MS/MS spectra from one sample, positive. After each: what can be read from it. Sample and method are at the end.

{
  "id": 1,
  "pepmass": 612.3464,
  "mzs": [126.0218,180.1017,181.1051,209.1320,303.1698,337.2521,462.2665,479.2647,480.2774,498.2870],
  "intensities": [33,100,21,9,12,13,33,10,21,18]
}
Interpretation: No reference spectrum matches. Formula: undetermined. Observed at 5.3 min.

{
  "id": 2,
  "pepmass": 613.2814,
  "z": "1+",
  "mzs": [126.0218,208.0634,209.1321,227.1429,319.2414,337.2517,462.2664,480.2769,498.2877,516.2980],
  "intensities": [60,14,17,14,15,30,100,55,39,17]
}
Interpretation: [M+NH4]+ of C26H45NO10S2; a weak lead is 3-Sulfocholyltaurine, CC(CCC(=O)NCCS(=O)(=O)O)C1CCC2C3C(O)CC4CC(OS(=O)(=O)O)CCC4(C)C3CC(O)C12C or something close to it. Likely class: Steroids and steroid derivatives. (p = 0.52). Observed at 5.4 min.
Possible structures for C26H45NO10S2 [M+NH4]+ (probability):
  3-Sulfocholyltaurine, CC(CCC(=O)NCCS(=O)(=O)O)C1CCC2C3C(O)CC4CC(OS(=O)(=O)O)CCC4(C)C3CC(O)C12C (0.26)
  CC(CCC(=O)NCCS(=O)(=O)O)C1CCC2C3C(OS(=O)(=O)O)CC4CC(O)CCC4(C)C3CC(O)C12C (0.16)
  none of these (0.58)
Fragment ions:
  m/z 516.2980 C26H46NO7S+
  m/z 227.1429 C16H19O+
  m/z 208.0634 C7H14NO4S+
  m/z 126.0218 C2H8NO3S+

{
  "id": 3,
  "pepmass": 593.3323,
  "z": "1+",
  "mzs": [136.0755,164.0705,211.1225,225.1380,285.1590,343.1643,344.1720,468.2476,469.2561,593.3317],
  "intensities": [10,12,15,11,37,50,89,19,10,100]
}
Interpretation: Likely formula C33H44N4O6 ([M+H]+, ion C33H45N4O6+). Likely class: Tetrapyrroles and derivatives. (p = 0.74). Observed at 5.4 min.
Possible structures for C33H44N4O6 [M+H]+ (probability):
  CCC1=C(C)C(CC2=NC(=Cc3[nH]c(CC4NC(=O)C(C)C4CC)c(C)c3CCC(=O)O)C(CCC(=O)O)=C2C)NC1=O (in silico) (0.17)
  none of these (0.83)
Fragment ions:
  m/z 593.3317 precursor
  m/z 469.2561 C28H37O6+
  m/z 468.2476 C26H34N3O5+
  m/z 344.1720 C19H24N2O4+•
  m/z 343.1643 C19H23N2O4+
  m/z 285.1590 C17H21N2O2+
  m/z 225.1380 C15H17N2+
  m/z 211.1225 C14H15N2+
  m/z 164.0705 C9H10NO2+
  m/z 136.0755 C8H10NO+

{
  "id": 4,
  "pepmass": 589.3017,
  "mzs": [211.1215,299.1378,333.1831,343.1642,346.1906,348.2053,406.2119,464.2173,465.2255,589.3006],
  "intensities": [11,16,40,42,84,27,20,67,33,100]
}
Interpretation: Likely formula C33H40N4O6 ([M+H]+, ion C33H41N4O6+). Likely class: Tetrapyrroles and derivatives. (p = 0.82). Observed at 5.4 min.
Possible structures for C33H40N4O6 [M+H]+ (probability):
  CC=C1C(=CC2=NC(=Cc3[nH]c(CC4NC(=O)C(CC)=C4C)c(C)c3CCC(=O)O)C(CCC(=O)O)=C2C)NC(=O)C1C (in silico) (0.10)
  none of these (0.90)
Fragment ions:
  m/z 589.3006 precursor
  m/z 465.2255 C28H33O6+
  m/z 464.2173 C26H30N3O5+
  m/z 406.2119 C24H28N3O3+
  m/z 348.2053 C22H26N3O+
  m/z 346.1906 C22H24N3O+
  m/z 343.1642 C19H23N2O4+
  m/z 299.1378 C17H19N2O3+

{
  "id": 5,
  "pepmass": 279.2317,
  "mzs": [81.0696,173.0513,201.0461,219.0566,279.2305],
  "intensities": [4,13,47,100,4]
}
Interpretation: The ion is C18H31O2+. This scan alone may not settle the call. Observed at 5.4 min.

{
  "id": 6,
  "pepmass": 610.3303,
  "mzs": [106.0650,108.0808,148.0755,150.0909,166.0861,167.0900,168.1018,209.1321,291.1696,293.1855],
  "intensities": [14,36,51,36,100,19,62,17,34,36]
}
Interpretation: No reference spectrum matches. Formula: undetermined. By mass alone: 108.0808 C7H10N+, 106.0650 C7H8N+. Observed at 5.5 min.

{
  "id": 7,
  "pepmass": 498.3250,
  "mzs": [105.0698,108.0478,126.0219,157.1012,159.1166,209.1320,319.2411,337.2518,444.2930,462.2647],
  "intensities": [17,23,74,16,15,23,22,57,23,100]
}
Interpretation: Tentative composition C27H48NO5S+. Likely class: Steroids and steroid derivatives. (p = 0.89). Observed at 5.5 min.
Fragment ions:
  m/z 444.2930 C27H42NO2S+
  m/z 337.2518 C24H33O+
  m/z 319.2411 C24H31+
  m/z 209.1320 C16H17+
  m/z 159.1166 C12H15+
  m/z 157.1012 C12H13+
  m/z 126.0219 C2H8NO3S+
  m/z 108.0478 C3H10NOS+
  m/z 105.0698 C8H9+

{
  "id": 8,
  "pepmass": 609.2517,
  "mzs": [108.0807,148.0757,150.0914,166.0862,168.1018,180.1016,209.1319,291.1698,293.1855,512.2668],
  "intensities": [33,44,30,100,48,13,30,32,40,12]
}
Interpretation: Tentative composition C26H45N2O10S2+. This scan alone may not settle the call. (p = 0.74). Observed at 5.5 min.
Possible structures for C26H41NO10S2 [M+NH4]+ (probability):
  CC(CCC(=O)NCCS(=O)(=O)O)C1CCC2C3C(=O)CC4CC(=O)CCC4(C)C3CC(OS(=O)(=O)O)C12C (in silico) (0.07)
  CC(CCC(=O)NCCS(=O)(=O)O)C1CCC2C3C(OS(=O)(=O)O)CC4=CC(=O)CCC4(C)C3CC(O)C12C (in silico) (0.03)
  none of these (0.90)
Fragment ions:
  m/z 512.2668 C26H42NO7S+
  m/z 293.1855 C16H25N2O3+
  m/z 291.1698 C16H23N2O3+
  m/z 180.1016 C10H14NO2+
  m/z 168.1018 C9H14NO2+
  m/z 166.0862 C9H12NO2+
  m/z 150.0914 C9H12NO+
  m/z 148.0757 C9H10NO+
  m/z 108.0807 C7H10N+

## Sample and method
Source: Mus musculus
Acquired on: Q Exactive
Run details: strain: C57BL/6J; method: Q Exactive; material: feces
Title: Hyperglycemic Gut Antibiotic Resilience
Accession: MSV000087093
